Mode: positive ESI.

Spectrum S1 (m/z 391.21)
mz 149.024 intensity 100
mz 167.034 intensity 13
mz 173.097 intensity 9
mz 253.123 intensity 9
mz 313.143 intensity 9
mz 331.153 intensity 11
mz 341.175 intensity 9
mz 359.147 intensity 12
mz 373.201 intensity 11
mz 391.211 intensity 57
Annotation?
No formula scored well. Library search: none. RT 527 s.

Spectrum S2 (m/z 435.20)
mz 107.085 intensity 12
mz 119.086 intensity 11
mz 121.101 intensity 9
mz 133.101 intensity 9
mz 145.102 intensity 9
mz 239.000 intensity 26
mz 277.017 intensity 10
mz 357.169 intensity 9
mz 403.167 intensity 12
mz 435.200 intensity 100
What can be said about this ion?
By mass alone: 133.101 C10H13+, 121.101 C9H13+, 119.086 C9H11+, 107.085 C8H11+. No formula scored well. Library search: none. RT 537 s.

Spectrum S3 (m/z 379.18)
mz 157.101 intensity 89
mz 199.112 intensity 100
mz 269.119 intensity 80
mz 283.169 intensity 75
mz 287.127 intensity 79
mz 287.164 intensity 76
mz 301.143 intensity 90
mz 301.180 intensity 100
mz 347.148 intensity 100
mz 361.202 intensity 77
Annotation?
Likely calcium adduct ion: CaC16H34NO4Cl+. RT 535 s.

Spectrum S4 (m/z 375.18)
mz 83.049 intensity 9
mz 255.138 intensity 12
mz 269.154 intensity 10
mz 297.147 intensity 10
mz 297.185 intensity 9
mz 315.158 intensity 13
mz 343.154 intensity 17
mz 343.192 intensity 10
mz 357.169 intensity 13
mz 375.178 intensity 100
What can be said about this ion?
No formula scored well. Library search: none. RT 547 s.

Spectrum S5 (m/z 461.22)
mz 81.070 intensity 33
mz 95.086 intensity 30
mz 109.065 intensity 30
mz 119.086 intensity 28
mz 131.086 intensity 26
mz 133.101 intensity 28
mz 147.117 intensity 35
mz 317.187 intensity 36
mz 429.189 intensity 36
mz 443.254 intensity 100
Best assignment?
By mass alone: 147.117 C11H15+, 133.101 C10H13+, 131.086 C10H11+, 119.086 C9H11+, 95.086 C7H11+, 81.070 C6H9+. No formula scored well. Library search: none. RT 522 s.

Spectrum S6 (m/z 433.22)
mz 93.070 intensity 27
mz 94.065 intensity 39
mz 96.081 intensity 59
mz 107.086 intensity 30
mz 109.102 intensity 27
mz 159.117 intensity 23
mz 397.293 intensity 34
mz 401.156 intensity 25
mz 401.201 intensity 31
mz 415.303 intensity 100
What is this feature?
By mass alone: 159.117 C12H15+, 109.102 C8H13+, 107.086 C8H11+, 96.081 C6H10N+, 94.065 C6H8N+, 93.070 C7H9+. No formula scored well. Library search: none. RT 555 s.

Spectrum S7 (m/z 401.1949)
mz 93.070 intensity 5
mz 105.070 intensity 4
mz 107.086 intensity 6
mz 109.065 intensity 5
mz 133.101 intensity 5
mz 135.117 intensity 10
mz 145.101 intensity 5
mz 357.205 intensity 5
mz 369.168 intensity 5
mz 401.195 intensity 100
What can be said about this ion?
By mass alone: 135.117 C10H15+, 133.101 C10H13+, 109.065 C7H9O+, 107.086 C8H11+, 105.070 C8H9+, 93.070 C7H9+. No formula scored well. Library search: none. RT 558 s.

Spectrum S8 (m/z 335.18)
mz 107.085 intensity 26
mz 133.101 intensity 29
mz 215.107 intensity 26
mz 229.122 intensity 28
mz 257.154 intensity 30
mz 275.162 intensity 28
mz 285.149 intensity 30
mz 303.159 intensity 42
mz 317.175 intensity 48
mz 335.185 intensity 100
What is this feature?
Likely calcium adduct ion: CaC14H33NO3S+. RT 535 s.

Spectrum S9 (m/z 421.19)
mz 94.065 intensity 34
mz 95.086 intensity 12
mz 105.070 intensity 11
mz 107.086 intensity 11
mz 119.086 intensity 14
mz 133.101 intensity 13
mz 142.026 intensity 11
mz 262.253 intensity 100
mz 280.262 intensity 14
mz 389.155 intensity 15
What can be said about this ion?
By mass alone: 133.101 C10H13+, 119.086 C9H11+, 107.086 C8H11+, 105.070 C8H9+, 95.086 C7H11+, 94.065 C6H8N+. No formula scored well. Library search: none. RT 519 s.

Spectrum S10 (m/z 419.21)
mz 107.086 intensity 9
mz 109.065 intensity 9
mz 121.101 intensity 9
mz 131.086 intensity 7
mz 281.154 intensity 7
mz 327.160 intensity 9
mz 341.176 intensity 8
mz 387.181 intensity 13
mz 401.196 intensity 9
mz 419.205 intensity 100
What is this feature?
By mass alone: 131.086 C10H11+, 121.101 C9H13+, 107.086 C8H11+. No formula scored well. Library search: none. RT 534 s.

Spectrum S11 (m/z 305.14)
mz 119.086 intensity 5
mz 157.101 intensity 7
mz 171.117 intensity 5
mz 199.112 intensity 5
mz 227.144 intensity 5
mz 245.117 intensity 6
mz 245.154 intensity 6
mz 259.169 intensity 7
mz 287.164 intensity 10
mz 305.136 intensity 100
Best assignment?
By mass alone: 171.117 C13H15+, 119.086 C9H11+. No formula scored well. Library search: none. RT 530 s.

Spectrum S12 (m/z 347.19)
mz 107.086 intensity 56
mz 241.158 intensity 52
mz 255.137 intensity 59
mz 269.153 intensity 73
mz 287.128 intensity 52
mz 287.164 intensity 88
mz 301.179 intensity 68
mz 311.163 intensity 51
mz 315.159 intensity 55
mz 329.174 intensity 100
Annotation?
Likely calcium adduct ion: CaC16H34NO2Cl+. RT 543 s.

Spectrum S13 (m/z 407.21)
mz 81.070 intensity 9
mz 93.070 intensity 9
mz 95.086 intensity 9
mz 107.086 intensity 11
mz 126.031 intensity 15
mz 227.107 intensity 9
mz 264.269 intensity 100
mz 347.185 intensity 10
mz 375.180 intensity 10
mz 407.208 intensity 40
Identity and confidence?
By mass alone: 107.086 C8H11+, 95.086 C7H11+, 93.070 C7H9+, 81.070 C6H9+. No formula scored well. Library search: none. RT 539 s.

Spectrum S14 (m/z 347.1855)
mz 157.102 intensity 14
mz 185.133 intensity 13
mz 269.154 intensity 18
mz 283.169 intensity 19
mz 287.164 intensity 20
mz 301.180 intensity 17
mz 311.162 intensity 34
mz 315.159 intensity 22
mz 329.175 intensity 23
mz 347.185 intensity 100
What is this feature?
No formula scored well. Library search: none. RT 549 s.

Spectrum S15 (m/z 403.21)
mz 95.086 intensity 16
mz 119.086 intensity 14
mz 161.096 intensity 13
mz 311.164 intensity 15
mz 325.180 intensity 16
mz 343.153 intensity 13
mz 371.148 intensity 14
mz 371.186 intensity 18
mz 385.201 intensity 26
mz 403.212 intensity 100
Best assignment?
By mass alone: 119.086 C9H11+, 95.086 C7H11+. No formula scored well. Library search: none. RT 529 s.

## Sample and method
Source given for the study: environmental samples
Acquired on: Q Exactive
Sample: extract: PPL solid-phase extraction, methanol elution; latitude and longitude as deposited: 34.85 N, 121.45 W; method: C18 reverse phase, positive ESI, Q Exactive; material: seawater dissolved organic matter
Title: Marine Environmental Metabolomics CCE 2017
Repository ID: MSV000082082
